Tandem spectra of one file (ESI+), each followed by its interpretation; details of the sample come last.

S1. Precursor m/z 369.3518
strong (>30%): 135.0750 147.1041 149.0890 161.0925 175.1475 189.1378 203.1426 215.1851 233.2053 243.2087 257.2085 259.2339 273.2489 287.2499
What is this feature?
Tentative composition C27H45+. A better scan would help confirm this. Some main peaks are unassigned, so the spectrum may be mixed. Retention 28.4 min.

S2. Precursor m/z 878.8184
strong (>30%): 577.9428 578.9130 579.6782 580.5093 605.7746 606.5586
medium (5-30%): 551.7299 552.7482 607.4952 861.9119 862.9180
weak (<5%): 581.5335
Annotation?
Tentative composition C55H108NO6+. Retention 28.7 min.

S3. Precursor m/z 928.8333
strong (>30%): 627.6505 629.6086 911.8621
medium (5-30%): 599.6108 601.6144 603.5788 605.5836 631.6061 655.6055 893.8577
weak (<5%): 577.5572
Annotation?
Composition C59H110NO6+; not identified further. A better scan would help confirm this. Retention 28.3 min.

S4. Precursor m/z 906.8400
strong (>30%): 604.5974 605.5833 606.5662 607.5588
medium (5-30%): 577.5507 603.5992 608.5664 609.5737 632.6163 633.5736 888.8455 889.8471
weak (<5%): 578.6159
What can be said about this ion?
Tentative composition C57H110NO6+. The selected precursor is its M+2 isotope peak. Retention 28.9 min.

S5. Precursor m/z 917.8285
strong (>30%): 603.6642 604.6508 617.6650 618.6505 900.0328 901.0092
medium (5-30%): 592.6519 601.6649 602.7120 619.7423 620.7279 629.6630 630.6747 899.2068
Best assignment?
Tentative composition C57H109N2O6+. This ion alone may not settle the call. Retention 28.3 min.

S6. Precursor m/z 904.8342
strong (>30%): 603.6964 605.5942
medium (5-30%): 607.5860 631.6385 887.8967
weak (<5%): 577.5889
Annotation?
Composition C57H110NO6+; not identified further. A better scan would help confirm this. Retention 28.8 min.

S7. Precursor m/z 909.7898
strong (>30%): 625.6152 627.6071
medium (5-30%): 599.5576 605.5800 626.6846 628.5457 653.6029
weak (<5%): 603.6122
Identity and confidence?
Likely formula C57H106O6 ([M+Na]+, ion C57H106NaO6+). Class: Glycerolipids. A better scan would help confirm this. Estimated probability 0.92. Retention 28.7 min.
Peak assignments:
  625.6152 C40H81O4+
  628.5457 C41H72O4+•

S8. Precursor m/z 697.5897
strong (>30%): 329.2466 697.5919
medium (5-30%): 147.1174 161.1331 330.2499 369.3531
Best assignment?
Likely formula C47H78O2 ([M+Na]+, ion C47H78NaO2+). Class: Steroids and steroid derivatives. Estimated probability 0.94. Retention 28.7 min.
Peak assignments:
  147.1174 C11H15+
  161.1331 C12H17+
  329.2466 C20H34NaO2+
  369.3531 C27H45+
  697.5919 precursor

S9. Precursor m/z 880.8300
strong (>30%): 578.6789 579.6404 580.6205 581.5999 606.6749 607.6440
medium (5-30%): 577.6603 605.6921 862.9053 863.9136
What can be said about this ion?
Tentative composition C55H110NO6+. A better scan would help confirm this. Retention 28.8 min.

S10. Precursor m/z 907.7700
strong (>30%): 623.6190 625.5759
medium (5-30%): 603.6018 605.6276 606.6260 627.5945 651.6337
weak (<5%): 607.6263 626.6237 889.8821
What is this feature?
Likely formula C57H104O6 ([M+Na]+, ion C57H104NaO6+). A better scan would help confirm this. Estimated probability 0.91. Retention 28.3 min.
Peak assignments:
  605.6276 C41H81O2+
  625.5759 C39H77O5+
  627.5945 C39H79O5+

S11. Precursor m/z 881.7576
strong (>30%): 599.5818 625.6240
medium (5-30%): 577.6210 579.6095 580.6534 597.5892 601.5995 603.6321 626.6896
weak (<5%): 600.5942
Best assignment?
Composition C55H102NaO6+; not identified further. A better scan would help confirm this. Retention 28.3 min.

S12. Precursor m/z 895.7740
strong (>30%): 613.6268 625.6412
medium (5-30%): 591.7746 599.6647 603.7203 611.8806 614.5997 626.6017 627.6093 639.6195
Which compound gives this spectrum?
Likely formula C56H104O6 ([M+Na]+, ion C56H104NaO6+). Class: Glycerolipids. A better scan would help confirm this. Estimated probability 0.92. Retention 28.4 min.
Peak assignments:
  613.6268 C41H82NaO+

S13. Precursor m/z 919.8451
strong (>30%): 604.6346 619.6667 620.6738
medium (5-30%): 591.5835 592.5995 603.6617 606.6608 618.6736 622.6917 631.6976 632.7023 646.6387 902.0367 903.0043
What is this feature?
Tentative composition C57H111N2O6+. This ion alone may not settle the call. Estimated probability 0.64. Retention 28.9 min.
Peak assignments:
  591.5835 C38H75N2O2+
  620.6738 C42H86NO+

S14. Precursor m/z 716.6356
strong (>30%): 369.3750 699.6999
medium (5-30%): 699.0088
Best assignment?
Likely the lipid CE 22:5 (C49H78O2, [M+NH4]+). A better scan would help confirm this. Estimated probability 0.74. Retention 28.5 min.
Peak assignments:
  369.3750 C24H49O2+

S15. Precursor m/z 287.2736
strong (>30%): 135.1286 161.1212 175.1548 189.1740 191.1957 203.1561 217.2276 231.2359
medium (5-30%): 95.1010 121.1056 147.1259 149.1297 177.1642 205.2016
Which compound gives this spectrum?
Composition C21H35+; not identified further. A better scan would help confirm this. Some main peaks are unassigned, so the spectrum may be mixed. Retention 28.6 min.

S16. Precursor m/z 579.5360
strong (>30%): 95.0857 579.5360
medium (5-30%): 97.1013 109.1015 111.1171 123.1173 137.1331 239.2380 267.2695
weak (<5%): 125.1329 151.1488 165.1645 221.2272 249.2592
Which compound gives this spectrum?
Tentative composition C37H71O4+. Retention 28.8 min.
Peak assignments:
  95.0857 C7H11+
  97.1013 C7H13+
  109.1015 C8H13+
  111.1171 C8H15+
  123.1173 C9H15+
  125.1329 C9H17+
  137.1331 C10H17+
  151.1488 C11H19+
  165.1645 C12H21+
  221.2272 C16H29+
  239.2380 C16H31O+
  249.2592 C18H33+
  267.2695 C18H35O+
  579.5360 precursor

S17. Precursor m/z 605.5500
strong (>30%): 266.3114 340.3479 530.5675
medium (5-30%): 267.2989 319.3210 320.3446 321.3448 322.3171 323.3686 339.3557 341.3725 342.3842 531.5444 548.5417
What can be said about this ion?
Composition C39H73O4+; not identified further. A better scan would help confirm this. Retention 28.3 min.

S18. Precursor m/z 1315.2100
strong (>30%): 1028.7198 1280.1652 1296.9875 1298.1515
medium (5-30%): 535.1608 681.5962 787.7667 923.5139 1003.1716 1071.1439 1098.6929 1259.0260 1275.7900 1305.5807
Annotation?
Tentative composition C90H156NO4+. This ion alone may not settle the call. Retention 28.6 min.

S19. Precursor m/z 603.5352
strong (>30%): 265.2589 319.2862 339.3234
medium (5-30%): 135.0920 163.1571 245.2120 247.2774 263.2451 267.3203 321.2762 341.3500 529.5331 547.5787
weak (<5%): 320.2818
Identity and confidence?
Tentative composition C39H71O4+. A better scan would help confirm this. Retention 28.3 min.

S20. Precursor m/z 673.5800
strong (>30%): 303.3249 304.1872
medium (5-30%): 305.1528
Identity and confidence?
Tentative composition C45H76NaO2+. The selected precursor is its M+2 isotope peak. Retention 28.7 min.

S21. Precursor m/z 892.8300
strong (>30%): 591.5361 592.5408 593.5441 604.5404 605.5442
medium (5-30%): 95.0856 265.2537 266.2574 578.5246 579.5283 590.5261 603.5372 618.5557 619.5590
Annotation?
Composition C56H110NO6+; not identified further. A better scan would help confirm this. Retention 28.4 min.

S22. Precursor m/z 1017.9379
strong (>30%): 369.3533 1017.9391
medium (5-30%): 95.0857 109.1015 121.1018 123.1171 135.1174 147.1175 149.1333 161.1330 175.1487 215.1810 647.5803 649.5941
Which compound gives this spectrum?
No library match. No confident formula. Fragments with one fitting formula: 161.1330 C12H17+, 149.1333 C11H17+, 147.1175 C11H15+, 135.1174 C10H15+, 123.1171 C9H15+, 121.1018 C9H13+, 109.1015 C8H13+, 95.0857 C7H11+. Retention 28.6 min.

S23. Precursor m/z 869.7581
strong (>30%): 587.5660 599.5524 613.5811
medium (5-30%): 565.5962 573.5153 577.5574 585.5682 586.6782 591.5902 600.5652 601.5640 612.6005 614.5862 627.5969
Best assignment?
Composition C54H102NaO6+; not identified further. A better scan would help confirm this. Retention 28.5 min.

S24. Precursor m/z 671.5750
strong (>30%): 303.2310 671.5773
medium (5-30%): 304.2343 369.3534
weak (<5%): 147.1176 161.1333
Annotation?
Tentatively the lipid CE 18:2 (C45H76O2, [M+Na]+). Estimated probability 0.57. Retention 28.5 min.
Peak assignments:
  147.1176 C11H15+
  161.1333 C12H17+
  303.2310 C18H32NaO2+
  369.3534 C27H45+
  671.5773 precursor

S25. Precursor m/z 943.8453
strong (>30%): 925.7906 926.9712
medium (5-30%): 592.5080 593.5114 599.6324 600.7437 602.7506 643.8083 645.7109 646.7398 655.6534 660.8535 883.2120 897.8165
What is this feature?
Tentative composition C59H111N2O6+. This ion alone may not settle the call. Retention 28.3 min.

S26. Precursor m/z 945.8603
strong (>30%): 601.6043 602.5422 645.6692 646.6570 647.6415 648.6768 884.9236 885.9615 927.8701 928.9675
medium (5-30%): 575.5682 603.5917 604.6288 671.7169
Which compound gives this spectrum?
Tentative composition C59H113N2O6+. This ion alone may not settle the call. Retention 28.8 min.

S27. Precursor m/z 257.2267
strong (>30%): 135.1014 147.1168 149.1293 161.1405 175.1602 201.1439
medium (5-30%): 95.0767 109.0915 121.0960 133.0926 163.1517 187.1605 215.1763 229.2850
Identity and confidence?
Composition C19H29+; not identified further. A better scan would help confirm this. Some main peaks are unassigned, so the spectrum may be mixed. Retention 28.6 min.

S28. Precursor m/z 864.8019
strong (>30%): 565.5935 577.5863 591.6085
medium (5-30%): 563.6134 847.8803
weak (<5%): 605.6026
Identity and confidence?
Likely formula C54H102O6 ([M+NH4]+, ion C54H106NO6+). Class: Glycerolipids. A better scan would help confirm this. Estimated probability 0.92. Retention 28.4 min.
Peak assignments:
  563.6134 C39H79O+
  565.5935 C38H77O2+
  591.6085 C40H79O2+

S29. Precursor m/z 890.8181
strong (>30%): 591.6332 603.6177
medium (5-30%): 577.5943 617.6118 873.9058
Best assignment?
Tentative composition C56H108NO6+. A better scan would help confirm this. Estimated probability 0.73. Retention 28.4 min.
Peak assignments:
  577.5943 C39H77O2+

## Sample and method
Acquired on: LTQ Velos ETD
Method: LC-MS/MS lipidomics positive mode
Run type: pooled QC
Title: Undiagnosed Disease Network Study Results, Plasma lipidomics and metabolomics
